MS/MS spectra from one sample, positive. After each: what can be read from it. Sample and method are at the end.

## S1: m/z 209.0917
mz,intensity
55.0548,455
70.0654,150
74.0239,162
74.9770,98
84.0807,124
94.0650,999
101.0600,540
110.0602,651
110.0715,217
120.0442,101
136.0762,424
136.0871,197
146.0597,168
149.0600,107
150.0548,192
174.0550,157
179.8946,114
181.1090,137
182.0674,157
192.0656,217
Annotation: Tentatively Kynurenine, Nc1ccccc1C(=O)CC(N)C(=O)O (C10H12N2O3, [M+H]+). Class: Organooxygen compounds. Estimated probability 0.67. Observed at 0.5 min.
Ranked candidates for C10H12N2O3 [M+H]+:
- Kynurenine, Nc1ccccc1C(=O)CC(N)C(=O)O (0.67)
- none of these (0.33)
Peak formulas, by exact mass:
- 55.0548: C4H7+
- 70.0654: C4H8N+
- 74.0239: C2H4NO2+
- 84.0807: C5H10N+
- 94.0650: C6H8N+
- 101.0600: C5H9O2+
- 110.0602: C6H8NO+ loss of C4H5NO2
- 120.0442: C7H6NO+ loss of C3H7NO2
- 136.0762: C8H10NO+ loss of C2H3NO2
- 136.0871: C9H12O+•
- 146.0597: C9H8NO+ loss of CH5NO2
- 149.0600: C9H9O2+ loss of CH4N2O
- 150.0548: C8H8NO2+ loss of C2H5NO
- 174.0550: C10H8NO2+ loss of H2O + NH3
- 182.0674: C8H10N2O3+•
- 192.0656: C10H10NO3+ loss of NH3

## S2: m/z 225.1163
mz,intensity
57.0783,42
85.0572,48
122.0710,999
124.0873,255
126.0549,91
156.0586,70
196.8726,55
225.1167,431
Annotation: C10H17N4S+; most likely C10H16N4S as [M+H]+. No structure assigned. Estimated probability 0.86. Observed at 1.3 min.
Peak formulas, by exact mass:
- 122.0710: C6H8N3+
- 124.0873: C6H10N3+
- 156.0586: C6H10N3S+ loss of C4H7N
- 225.1167: C10H17N4S+ precursor

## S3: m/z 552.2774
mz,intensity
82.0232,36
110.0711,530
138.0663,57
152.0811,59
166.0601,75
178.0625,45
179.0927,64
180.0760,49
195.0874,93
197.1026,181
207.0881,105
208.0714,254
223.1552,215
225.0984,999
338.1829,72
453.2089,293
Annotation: Ion formula probably C24H38N7O8+. Class: Polypeptides. Estimated probability 0.81. Observed at 2.3 min.
Peak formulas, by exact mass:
- 110.0711: C5H8N3+
- 138.0663: C6H8N3O+
- 152.0811: C7H10N3O+
- 166.0601: C7H8N3O2+
- 179.0927: C8H11N4O+
- 180.0760: C8H10N3O2+
- 195.0874: C8H11N4O2+
- 207.0881: C9H11N4O2+
- 208.0714: C9H10N3O3+
- 223.1552: C11H19N4O+
- 225.0984: C9H13N4O3+
- 453.2089: C19H29N6O7+ loss of C5H9NO

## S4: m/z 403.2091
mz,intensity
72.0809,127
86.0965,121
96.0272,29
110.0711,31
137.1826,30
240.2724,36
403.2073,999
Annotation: Fragments with one fitting formula: 110.0711 C5H8N3+, 86.0965 C5H12N+, 72.0809 C4H10N+. Commonly read as 110.0711 (histidine immonium), 86.0965 (leucine or isoleucine immonium), though other structures fit. Observed at 2.4 min.

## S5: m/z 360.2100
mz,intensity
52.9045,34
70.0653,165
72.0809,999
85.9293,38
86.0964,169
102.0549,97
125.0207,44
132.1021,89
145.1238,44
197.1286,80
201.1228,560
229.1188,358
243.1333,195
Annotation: Fragments with one fitting formula: 132.1021 C6H14NO2+, 102.0549 C4H8NO2+, 86.0964 C5H12N+, 72.0809 C4H10N+, 70.0653 C4H8N+. Commonly read as 86.0964 (leucine or isoleucine immonium), 70.0653 (proline immonium), though other structures fit. Observed at 2.4 min.

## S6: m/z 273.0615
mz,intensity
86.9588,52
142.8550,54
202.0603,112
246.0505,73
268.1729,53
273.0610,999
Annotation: Ion formula probably C12H9N4O4+. Estimated probability 0.71. Observed at 2.4 min.
Ranked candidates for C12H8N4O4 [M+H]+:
- 7-methyl-2,4-dioxo-1H-benzo[g]pteridine-8-carboxylic acid, Cc1cc2nc3c(=O)[nH]c(=O)[nH]c3nc2cc1C(=O)O (0.07)
- 10-methyl-2,4-dioxobenzo[g]pteridine-7-carboxylic acid, Cn1c2nc(=O)[nH]c(=O)c-2nc2cc(C(=O)O)ccc21 (0.05)
- 8-methyl-2,4-dioxo-1H-benzo[g]pteridine-7-carboxylic acid, Cc1cc2nc3[nH]c(=O)[nH]c(=O)c3nc2cc1C(=O)O (0.04)
- none of these (0.84)
Peak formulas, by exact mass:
- 202.0603: C10H8N3O2+ loss of C2HNO2
- 246.0505: C11H8N3O4+ loss of HCN
- 273.0610: C12H9N4O4+ precursor

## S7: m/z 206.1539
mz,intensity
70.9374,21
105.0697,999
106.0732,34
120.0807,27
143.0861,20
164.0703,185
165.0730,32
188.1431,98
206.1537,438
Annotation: Ion formula probably C13H20NO+. Estimated probability 0.63. Observed at 2.5 min.
Peak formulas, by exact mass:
- 105.0697: C8H9+
- 188.1431: C13H18N+ loss of H2O
- 206.1537: C13H20NO+ precursor

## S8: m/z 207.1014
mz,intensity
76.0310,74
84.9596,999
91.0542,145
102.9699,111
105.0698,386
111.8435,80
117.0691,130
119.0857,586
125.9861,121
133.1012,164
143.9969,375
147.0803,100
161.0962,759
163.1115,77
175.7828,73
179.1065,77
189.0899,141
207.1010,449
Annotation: Ion formula C12H15O3+; adduct and structure open. Estimated probability 1.00. Observed at 2.7 min.
Ranked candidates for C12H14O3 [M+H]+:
- 4-methyl-2-oxatricyclo[6.3.1.04,12]dodec-7-ene-3,9-dione, CC12CCC=C3C(=O)CCC(OC1=O)C32 (0.08)
- 3a,4,5,6,9,10-hexahydro-1H-benzo[d][1]benzofuran-2,8-dione, O=C1C=C2CCCC3OC(=O)CC23CC1 (0.08)
- CC12CCC(=O)C1C1(C=CC(=O)O1)CC2 (0.06)
- none of these (0.78)
Peak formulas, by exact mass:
- 91.0542: C7H7+
- 105.0698: C8H9+
- 117.0691: C9H9+ loss of C3H6O3
- 119.0857: C9H11+ loss of C3H4O3
- 133.1012: C10H13+ loss of C2H2O3
- 147.0803: C10H11O+ loss of C2H4O2
- 161.0962: C11H13O+ loss of CH2O2
- 163.1115: C11H15O+ loss of CO2
- 179.1065: C11H15O2+ loss of CO
- 189.0899: C12H13O2+ loss of H2O
- 207.1010: C12H15O3+ precursor

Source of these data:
Species: Rattus
MS platform: Q Exactive
Preparation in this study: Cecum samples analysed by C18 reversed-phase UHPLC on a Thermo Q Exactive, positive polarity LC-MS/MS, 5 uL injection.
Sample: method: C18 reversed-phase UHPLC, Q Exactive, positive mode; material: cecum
Title: SEED - Rat Cecum
Keywords: SEED, CMI, rat, cecum
